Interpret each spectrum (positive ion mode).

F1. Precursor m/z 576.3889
558.3771 100 = C33H52NO6+ (H2O lost), 559.3798 60, 576.3860 56 = C33H54NO7+ (precursor), 166.1221 46 = C10H16NO+, 114.0545 9 = C5H8NO2+,
540.3657 9 = C33H50NO5+ (2 H2O lost), 167.1263 8, 132.0656 7 = C5H10NO3+, 490.3171 6, 519.2777 6
-> Best ion formula, uncertain: C33H54NO7+. This scan alone may not settle the call. (p = 0.86). It comes off at 360 s.

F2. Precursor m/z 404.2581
214.1582 100 = C15H20N+ (C12H14O2 lost), 404.2565 86 = C27H34NO2+ (precursor), 215.1058 39 = C14H15O2+ (C13H19N lost), 386.2690 4, 386.2014 2
-> Best ion formula, uncertain: C27H34NO2+. (p = 0.54). It comes off at 377 s.

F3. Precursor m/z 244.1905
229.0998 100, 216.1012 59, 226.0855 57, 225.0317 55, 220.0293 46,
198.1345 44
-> Best ion formula, uncertain: C13H26NO3+. This scan alone may not settle the call. It comes off at 387 s.

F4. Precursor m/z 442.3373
117.0905 100 = C6H13O2+, 59.0488 58 = C3H7O+, 175.1320 23 = C9H19O3+, 233.1740 8 = C12H25O4+, 115.0749 7 = C6H11O2+,
117.0542 6 = C5H9O3+, 99.0799 5 = C6H11O+, 424.1764 5, 57.0336 4 = C3H5O+, 431.9953 4
-> [M+NH4]+ of C21H44O8, probably PPG (7), CC(O)COC(C)COC(C)COC(C)COC(C)COC(C)COC(C)CO. Likely class: Organooxygen compounds. (p = 0.85). It comes off at 389 s.
Structure candidates for C21H44O8 [M+NH4]+, most likely first: PPG (7), CC(O)COC(C)COC(C)COC(C)COC(C)COC(C)COC(C)CO, p=0.85 | CC(O)COCC(C)OCC(C)OCC(C)OCC(C)OCC(C)OCC(C)O, p=0.03 | not listed, p=0.12

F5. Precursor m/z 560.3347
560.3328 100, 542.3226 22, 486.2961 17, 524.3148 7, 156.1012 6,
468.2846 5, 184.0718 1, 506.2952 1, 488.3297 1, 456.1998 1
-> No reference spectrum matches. No formula scored well. Losses from the precursor: H2O to 542.3226. Fragments with one fitting formula: 156.1012 C8H14NO2+. It comes off at 404 s.

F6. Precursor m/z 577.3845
577.3833 100 = C32H53N2O7+ (precursor), 559.3725 20 = C32H51N2O6+ (H2O lost), 560.3755 6, 437.2996 6 = C24H41N2O5+ (C8H12O2 lost), 170.1532 4 = C10H20NO+,
424.2492 2, 148.0035 2, 541.3617 2 = C32H49N2O5+ (2 H2O lost), 344.2538 2, 461.3349 1 = C27H45N2O4+ (C5H8O3 lost)
-> Best ion formula, uncertain: C32H53N2O7+. (p = 0.66). It comes off at 407 s.

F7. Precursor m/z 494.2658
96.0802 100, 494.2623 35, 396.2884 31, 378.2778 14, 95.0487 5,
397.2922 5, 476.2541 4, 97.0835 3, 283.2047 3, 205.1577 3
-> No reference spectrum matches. Formula candidates: C26H41NO6P+ (score 0.87, explains 88%). Top candidate: [M+H]+ of C26H40NO6P. Assuming C26H41NO6P+: assigned ions: 476.2541 C26H39NO5P+, 396.2884 C26H38NO2+, 96.0802 C6H10N+, 95.0487 C6H7O+. Losses from the precursor: H3PO4 to 396.2884. It comes off at 409 s.

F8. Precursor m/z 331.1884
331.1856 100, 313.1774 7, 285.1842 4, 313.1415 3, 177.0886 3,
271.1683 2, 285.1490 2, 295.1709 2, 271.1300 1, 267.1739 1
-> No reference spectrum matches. No formula scored well. Losses from the precursor: H2O to 313.1774. It comes off at 410 s.

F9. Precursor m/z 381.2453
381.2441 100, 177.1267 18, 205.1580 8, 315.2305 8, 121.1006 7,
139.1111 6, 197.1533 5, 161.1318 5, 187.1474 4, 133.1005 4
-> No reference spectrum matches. Formula candidates: C22H37O3S+ (score 0.76, explains 100%). Assuming C22H37O3S+: peaks explained: 315.2305 C21H31O2+, 205.1580 C14H21O+, 197.1533 C12H21O2+, 187.1474 C14H19+, 177.1267 C12H17O+, 161.1318 C12H17+, 139.1111 C9H15O+, 133.1005 C10H13+, 121.1006 C9H13+. It comes off at 414 s.

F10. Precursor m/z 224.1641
224.1637 100 = C13H22NO2+ (precursor), 206.1532 36 = C13H20NO+ (H2O lost), 164.1063 3 = C10H14NO+ (C3H8O lost), 178.1216 1
-> C13H22NO2+; most likely C13H21NO2 as [M+H]+. No structure assigned. (p = 0.87). It comes off at 425 s.

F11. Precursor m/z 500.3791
117.0905 100 = C6H13O2+, 59.0488 62 = C3H7O+, 175.1323 27 = C9H19O3+, 233.1748 8 = C12H25O4+, 115.0745 7 = C6H11O2+,
117.0539 5 = C5H9O3+, 57.0336 4 = C3H5O+, 99.0800 4, 135.1008 4, 101.0957 3
-> [M+NH4]+ of C24H50O9, probably PPG (8), CC(O)COC(C)COC(C)COC(C)COC(C)COC(C)COC(C)COC(C)CO. Likely class: Organooxygen compounds. (p = 0.71). It comes off at 429 s.
Structure candidates for C24H50O9 [M+NH4]+, most likely first: PPG (8), CC(O)COC(C)COC(C)COC(C)COC(C)COC(C)COC(C)COC(C)CO, p=0.71 | CC(O)COC(C)COC(C)COC(C)COCC(C)OCC(C)OCC(C)OCC(C)O, p=0.06 | not listed, p=0.23

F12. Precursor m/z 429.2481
411.2143 100, 237.1101 82, 385.1980 60, 365.2108 48, 383.2226 48,
135.0806 45 = C9H11O+, 411.1749 45, 149.0960 44 = C10H13O+, 121.1012 41 = C9H13+, 393.2024 40
-> Best ion formula, uncertain: C22H37O8+. Another ion of the same compound would help confirm this. (p = 0.77). It comes off at 435 s.

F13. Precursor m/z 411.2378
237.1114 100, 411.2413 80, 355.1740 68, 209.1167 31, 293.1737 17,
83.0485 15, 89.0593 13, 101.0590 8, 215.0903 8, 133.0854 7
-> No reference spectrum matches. Formula candidates: C22H35O7+ (score 0.77, explains 82%). Top candidate: [M+H]+ of C22H34O7. Assuming C22H35O7+: fragments: 355.1740 C18H27O7+, 293.1737 C17H25O4+, 237.1114 C13H17O4+, 215.0903 C10H15O5+, 209.1167 C12H17O3+, 133.0854 C6H13O3+, 101.0590 C5H9O2+, 89.0593 C4H9O2+, 83.0485 C5H7O+. Losses from the precursor: C4H8 to 355.1740. It comes off at 436 s.

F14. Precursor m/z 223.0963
149.0228 100 = C8H5O3+ (C4H10O lost), 177.0541 35 = C10H9O3+ (C2H6O lost), 217.0643 24, 203.0485 13, 223.0944 12 = C12H15O4+ (precursor),
205.1213 8, 193.0647 7, 163.0744 7 = C10H11O2+ (C2H4O2 lost), 195.1164 7, 181.0996 5
-> Tentatively Diethyl phthalate, CCOC(=O)c1ccccc1C(=O)OCC (C12H14O4, [M+H]+). (p = 0.64). It comes off at 465 s.
Structure candidates for C12H14O4 [M+H]+, most likely first: Diethyl phthalate, CCOC(=O)c1ccccc1C(=O)OCC, p=0.64 | not listed, p=0.36

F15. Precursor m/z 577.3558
577.3541 100 = C27H54NaO11+ (precursor), 505.3330 28 = C24H50NaO9+ (C3H4O2 lost), 506.3366 6, 104.1046 1
-> Tentatively CCCCCCCCOCCOCCOCCOCCOCCOCCOCCOCCOCCC(=O)O (C27H54O11, [M+Na]+). (p = 0.51). It comes off at 470 s.
Structure candidates for C27H54O11 [M+Na]+, most likely first: CCCCCCCCOCCOCCOCCOCCOCCOCCOCCOCCOCCC(=O)O, p=0.51 | not listed, p=0.49

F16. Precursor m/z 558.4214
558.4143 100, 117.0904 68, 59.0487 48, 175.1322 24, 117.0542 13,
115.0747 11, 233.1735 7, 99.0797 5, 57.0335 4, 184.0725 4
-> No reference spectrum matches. No formula scored well. Fragments with one fitting formula: 117.0904 C6H13O2+, 117.0542 C5H9O3+, 115.0747 C6H11O2+, 99.0797 C6H11O+, 59.0487 C3H7O+, 57.0335 C3H5O+. It comes off at 473 s.

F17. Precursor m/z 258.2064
226.1794 100 = C13H24NO2+ (CH4O lost), 214.0405 16, 163.1479 14 = C12H19+ (C2H9NO3 lost), 238.0414 13, 181.1579 13 = C12H21O+ (C2H7NO2 lost),
242.0364 12, 180.1738 11 = C12H22N+ (C2H6O3 lost), 243.1155 9, 228.0557 7, 255.0210 7
-> C14H28NO3+; most likely C14H27NO3 as [M+H]+. No structure assigned. This scan alone may not settle the call. (p = 0.73). It comes off at 478 s.

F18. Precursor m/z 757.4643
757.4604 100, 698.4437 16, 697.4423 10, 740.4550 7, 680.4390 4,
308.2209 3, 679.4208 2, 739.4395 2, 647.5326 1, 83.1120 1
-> Best ion formula, uncertain: C42H65N2O10+. This scan alone may not settle the call. It comes off at 480 s.

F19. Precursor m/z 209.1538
209.1528 100 = C13H21O2+ (precursor), 153.0904 1 = C9H13O2+ (C4H8 lost), 181.1002 1
-> Composition C13H21O2+; not identified further. This scan alone may not settle the call. (p = 0.97). It comes off at 480 s.

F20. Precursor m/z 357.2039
357.2023 100 = C20H30NaO4+ (precursor), 339.1920 23 = C20H28NaO3+ (H2O lost), 340.1952 4, 229.1191 2 = C13H18NaO2+ (C7H12O2 lost)
-> C20H30NaO4+; most likely C20H30O4 as [M+Na]+. No structure assigned. (p = 0.78). It comes off at 487 s.

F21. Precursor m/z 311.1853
237.1115 100 = C13H17O4+ (C4H10O lost), 209.1167 57 = C12H17O3+ (C5H10O2 lost), 255.1217 17 = C13H19O5+ (C4H8 lost), 293.1747 4 = C17H25O4+ (H2O lost), 181.0488 3,
293.1472 3, 265.1594 2, 265.1760 2
-> C17H27O5+; most likely C17H26O5 as [M+H]+. No structure assigned. (p = 0.83). It comes off at 493 s.

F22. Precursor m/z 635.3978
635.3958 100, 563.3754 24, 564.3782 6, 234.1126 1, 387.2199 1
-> C30H60NaO12+; most likely C30H60O12 as [M+Na]+. No structure assigned. Another ion of the same compound would help confirm this. (p = 0.87). It comes off at 500 s.

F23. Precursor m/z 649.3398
577.3538 100 = C27H54NaO11+ (C2O3 lost), 487.2880 24 = C25H43O9+ (C4H11NaO5 lost), 167.1062 11 = C10H15O2+, 207.1376 10 = C13H19O2+, 505.3322 8 = C24H50NaO9+ (C5H4O5 lost),
221.1531 8 = C14H21O2+, 149.0959 8 = C10H13O+, 117.0543 8 = C5H9O3+, 155.1061 8 = C9H15O2+, 135.0806 7 = C9H11O+
-> C29H54NaO14+; most likely C29H54O14 as [M+Na]+. No structure assigned. Likely class: Glycerolipids. This scan alone may not settle the call. (p = 0.79). It comes off at 513 s.

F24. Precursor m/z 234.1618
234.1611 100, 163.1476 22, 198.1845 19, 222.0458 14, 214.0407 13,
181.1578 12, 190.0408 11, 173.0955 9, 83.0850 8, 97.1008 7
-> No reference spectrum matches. No formula scored well. Losses from the precursor: HCl to 198.1845. Fragments with one fitting formula: 163.1476 C12H19+, 97.1008 C7H13+, 83.0850 C6H11+. It comes off at 523 s.

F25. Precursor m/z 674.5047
117.0904 100 = C6H13O2+, 59.0487 71 = C3H7O+, 145.0852 35 = C7H13O3+, 175.1322 27 = C9H19O3+, 73.0644 18 = C4H9O+,
115.0744 10 = C6H11O2+, 57.0334 7 = C3H5O+, 233.1734 7 = C12H25O4+, 101.0952 7 = C6H13O+, 99.0796 6 = C6H11O+
-> [M+NH4]+ of C33H68O12, probably PPG (11), CC(O)COC(C)COC(C)COC(C)COC(C)COC(C)COC(C)COC(C)COC(C)COC(C)COC(C)CO. Likely class: Organooxygen compounds. (p = 0.89). It comes off at 524 s.
Structure candidates for C33H68O12 [M+NH4]+, most likely first: PPG (11), CC(O)COC(C)COC(C)COC(C)COC(C)COC(C)COC(C)COC(C)COC(C)COC(C)COC(C)CO, p=0.89 | not listed, p=0.11

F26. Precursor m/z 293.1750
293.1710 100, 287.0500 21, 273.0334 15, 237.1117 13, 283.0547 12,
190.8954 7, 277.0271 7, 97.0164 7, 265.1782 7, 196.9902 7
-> Composition C17H25O4+; not identified further. This scan alone may not settle the call. It comes off at 542 s.

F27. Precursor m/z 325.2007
237.1115 100 = C13H17O4+ (C5H12O lost), 209.1166 49 = C12H17O3+ (C6H12O2 lost), 269.1376 16 = C14H21O5+ (C4H8 lost), 238.1147 7, 293.1740 4,
210.1198 3, 251.1269 3, 181.0491 3
-> C18H29O5+; most likely C18H28O5 as [M+H]+. No structure assigned. (p = 0.82). It comes off at 545 s.

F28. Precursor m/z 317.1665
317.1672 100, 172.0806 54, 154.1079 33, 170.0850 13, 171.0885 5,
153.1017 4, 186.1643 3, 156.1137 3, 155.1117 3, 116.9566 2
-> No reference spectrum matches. No formula scored well. Fragments with one fitting formula: 154.1079 C6H12N5+, 153.1017 C8H13N2O+. It comes off at 558 s.

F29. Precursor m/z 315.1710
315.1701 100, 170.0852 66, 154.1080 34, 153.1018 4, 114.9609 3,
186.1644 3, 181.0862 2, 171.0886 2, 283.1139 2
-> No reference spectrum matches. No formula scored well. Fragments with one fitting formula: 154.1080 C6H12N5+, 153.1018 C8H13N2O+. It comes off at 558 s.

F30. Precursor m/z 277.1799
277.1793 100 = C17H25O3+ (precursor), 235.1688 53 = C15H23O2+ (C2H2O lost), 236.1722 4, 221.1168 2
-> C17H25O3+; most likely C17H24O3 as [M+H]+. No structure assigned. (p = 0.73). It comes off at 572 s.
Structure candidates for C17H24O3 [M+H]+, most likely first: (3,6-ditert-butyl-2-formylphenyl) acetate, CC(=O)Oc1c(C(C)(C)C)ccc(C(C)(C)C)c1C=O, p=0.09 | (2,6-ditert-butyl-4-formylphenyl) acetate, CC(=O)Oc1c(C(C)(C)C)cc(C=O)cc1C(C)(C)C, p=0.04 | CC(=O)OC=C1C=C(C(C)(C)C)C(=O)C(C(C)(C)C)=C1, p=0.03 | not listed, p=0.84

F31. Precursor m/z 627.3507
627.3478 100 = C34H52NaO9+ (precursor), 571.2851 43 = C30H44NaO9+ (C4H8 lost), 553.2745 31 = C30H42NaO8+ (C4H10O lost), 335.1816 21 = C17H28NaO5+, 317.1711 10 = C17H26NaO4+,
572.2886 10, 554.2772 7, 333.1660 5 = C17H26NaO5+, 277.1032 5 = C13H18NaO5+, 259.0935 5 = C13H16NaO4+
-> Best ion formula, uncertain: C34H52NaO9+. (p = 0.66). It comes off at 577 s.

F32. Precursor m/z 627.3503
627.3485 100 = C34H52NaO9+ (precursor), 571.2857 34 = C30H44NaO9+ (C4H8 lost), 553.2755 25 = C30H42NaO8+ (C4H10O lost), 335.1818 12 = C17H28NaO5+, 572.2890 8,
317.1712 6 = C17H26NaO4+, 554.2797 5, 333.1663 5 = C17H26NaO5+, 277.1042 3 = C13H18NaO5+, 259.0930 3 = C13H16NaO4+
-> Best ion formula, uncertain: C34H52NaO9+. (p = 0.66). It comes off at 580 s.

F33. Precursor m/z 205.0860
205.0849 100 = C12H13O3+ (precursor), 159.1171 23, 145.1007 21, 187.1115 19, 135.0799 18 = C9H11O+ (C3H2O2 lost),
163.0757 15 = C10H11O2+ (C2H2O lost), 149.0956 15 = C10H13O+ (C2O2 lost), 163.1125 13, 177.0900 13 = C11H13O2+ (CO lost), 187.1481 13
-> Composition C12H13O3+; not identified further. (p = 0.99). It comes off at 584 s.

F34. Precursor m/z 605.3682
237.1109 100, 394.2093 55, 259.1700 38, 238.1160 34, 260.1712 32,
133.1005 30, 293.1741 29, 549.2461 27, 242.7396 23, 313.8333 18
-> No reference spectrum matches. No formula scored well. Fragments with one fitting formula: 133.1005 C10H13+. It comes off at 598 s.

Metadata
Source given for the study: environmental samples
Mass spectrometer: LTQ Orbitrap Elite
Preparation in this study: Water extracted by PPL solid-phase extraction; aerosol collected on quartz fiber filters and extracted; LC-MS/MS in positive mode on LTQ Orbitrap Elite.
Run details: material: seawater or river water; setting: surf zone; extract: PPL solid-phase extraction; site: Imperial Beach; method: LC-MS/MS positive mode, LTQ Orbitrap Elite; latitude and longitude as deposited: 32.58 N, 117.13 W
Data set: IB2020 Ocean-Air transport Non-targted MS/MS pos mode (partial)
